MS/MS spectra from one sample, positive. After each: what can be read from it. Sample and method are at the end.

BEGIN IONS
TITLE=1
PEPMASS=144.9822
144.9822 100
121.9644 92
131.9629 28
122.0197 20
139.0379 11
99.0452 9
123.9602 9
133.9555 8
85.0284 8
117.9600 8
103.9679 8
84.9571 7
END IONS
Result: Likely inorganic or metal-containing ion. Retention time: 4.0 min.

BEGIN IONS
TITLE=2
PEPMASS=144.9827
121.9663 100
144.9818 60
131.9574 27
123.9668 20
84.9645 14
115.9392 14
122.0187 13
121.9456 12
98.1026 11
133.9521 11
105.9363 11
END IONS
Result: Likely inorganic or metal-containing ion. Retention time: 4.0 min.

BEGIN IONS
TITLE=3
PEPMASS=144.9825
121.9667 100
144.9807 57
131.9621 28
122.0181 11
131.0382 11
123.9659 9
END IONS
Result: Tentative composition C2H7ClO3P+. A better scan would help confirm this. Some main peaks are unassigned, so the spectrum may be mixed. Retention time: 4.1 min.

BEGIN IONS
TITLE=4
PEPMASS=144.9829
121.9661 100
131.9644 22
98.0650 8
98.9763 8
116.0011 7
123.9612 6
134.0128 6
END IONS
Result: Tentative composition C5H2N2NaS+. A better scan would help confirm this. Some main peaks are unassigned, so the spectrum may be mixed. Retention time: 4.1 min.

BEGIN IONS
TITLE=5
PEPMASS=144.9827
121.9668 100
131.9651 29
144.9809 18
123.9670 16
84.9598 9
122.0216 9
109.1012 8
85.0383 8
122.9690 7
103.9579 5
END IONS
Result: Likely inorganic or metal-containing ion. Retention time: 4.1 min.

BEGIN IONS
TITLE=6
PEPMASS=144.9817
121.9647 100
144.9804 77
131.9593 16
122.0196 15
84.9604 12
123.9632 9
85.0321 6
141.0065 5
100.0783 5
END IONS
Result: Likely inorganic or metal-containing ion. Retention time: 4.2 min.

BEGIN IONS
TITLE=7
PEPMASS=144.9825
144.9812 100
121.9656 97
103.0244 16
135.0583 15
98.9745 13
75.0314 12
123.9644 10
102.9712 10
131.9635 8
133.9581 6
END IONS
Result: Tentative composition C2H7ClO3P+. A better scan would help confirm this. Some main peaks are unassigned, so the spectrum may be mixed. Retention time: 4.2 min.

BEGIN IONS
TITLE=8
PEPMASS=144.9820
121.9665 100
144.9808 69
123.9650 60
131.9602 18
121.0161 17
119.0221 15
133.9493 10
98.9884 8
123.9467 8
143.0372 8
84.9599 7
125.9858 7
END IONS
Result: Likely inorganic or metal-containing ion. Retention time: 4.2 min.

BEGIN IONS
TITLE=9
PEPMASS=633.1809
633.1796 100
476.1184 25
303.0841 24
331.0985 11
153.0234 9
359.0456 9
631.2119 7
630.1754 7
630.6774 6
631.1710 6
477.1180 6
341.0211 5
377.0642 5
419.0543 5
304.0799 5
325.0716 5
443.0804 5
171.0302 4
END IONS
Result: Tentative composition C28H34NaO15+. Retention time: 4.3 min.
Annotated peaks: 633.1796 C28H34NaO15+ precursor | 419.0543 C17H16NaO11+ | 377.0642 C19H14NaO7+ | 359.0456 C10H15O14+ | 331.0985 C12H20NaO9+

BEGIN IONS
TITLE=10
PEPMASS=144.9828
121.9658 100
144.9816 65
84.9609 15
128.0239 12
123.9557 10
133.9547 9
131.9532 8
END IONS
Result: Tentative composition C5H2N2NaS+. Some main peaks are unassigned, so the spectrum may be mixed. Retention time: 4.3 min.

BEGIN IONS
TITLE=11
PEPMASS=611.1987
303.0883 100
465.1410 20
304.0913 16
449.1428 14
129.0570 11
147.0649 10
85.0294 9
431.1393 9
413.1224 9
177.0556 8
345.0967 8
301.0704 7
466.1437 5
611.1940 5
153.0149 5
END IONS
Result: [M+H]+ of C28H34O15; a weak lead is Hesperidin, COc1ccc(C2CC(=O)c3c(O)cc(OC4OC(COC5OC(C)C(O)C(O)C5O)C(O)C(O)C4O)cc3O2)cc1O or something close to it. Retention time: 4.3 min.

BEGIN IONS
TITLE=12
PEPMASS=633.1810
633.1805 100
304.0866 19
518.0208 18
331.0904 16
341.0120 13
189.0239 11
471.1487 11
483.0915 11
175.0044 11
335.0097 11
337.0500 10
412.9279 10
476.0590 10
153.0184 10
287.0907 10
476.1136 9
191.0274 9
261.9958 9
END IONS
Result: Likely Hesperidin, COc1ccc(C2CC(=O)c3c(O)cc(OC4OC(COC5OC(C)C(O)C(O)C5O)C(O)C(O)C4O)cc3O2)cc1O or a close isomer (C28H34O15, [M+Na]+). Likely class: Flavonoids. This ion alone may not settle the call. Retention time: 4.3 min.
Annotated peaks: 633.1805 C28H34NaO15+ precursor | 483.0915 C22H20NaO11+ | 331.0904 C19H16NaO4+ | 287.0907 C16H15O5+ | 189.0239 C3H9O9+ | 153.0184 C7H5O4+

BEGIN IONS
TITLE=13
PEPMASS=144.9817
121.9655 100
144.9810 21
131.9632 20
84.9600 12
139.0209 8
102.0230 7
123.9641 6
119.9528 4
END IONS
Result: Likely inorganic or metal-containing ion. Retention time: 4.4 min.

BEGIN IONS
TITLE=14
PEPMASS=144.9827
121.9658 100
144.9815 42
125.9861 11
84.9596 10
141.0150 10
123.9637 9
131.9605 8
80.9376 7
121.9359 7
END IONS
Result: Tentative composition C5H2N2NaS+. A better scan would help confirm this. Some main peaks are unassigned, so the spectrum may be mixed. Retention time: 4.4 min.

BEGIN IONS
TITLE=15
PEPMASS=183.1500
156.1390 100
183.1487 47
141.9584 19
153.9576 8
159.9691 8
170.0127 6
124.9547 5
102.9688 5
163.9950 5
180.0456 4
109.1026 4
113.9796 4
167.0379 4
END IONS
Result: Tentative composition C10H19N2O+. This ion alone may not settle the call. Retention time: 4.4 min.
Annotated peaks: 183.1487 C10H19N2O+ precursor | 156.1390 C9H18NO+

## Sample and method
Organism: Citrus sinensis
MS platform: maXis 4G
Material: leaf
Strain: Valencia orange
Extract: ethanol
Dataset: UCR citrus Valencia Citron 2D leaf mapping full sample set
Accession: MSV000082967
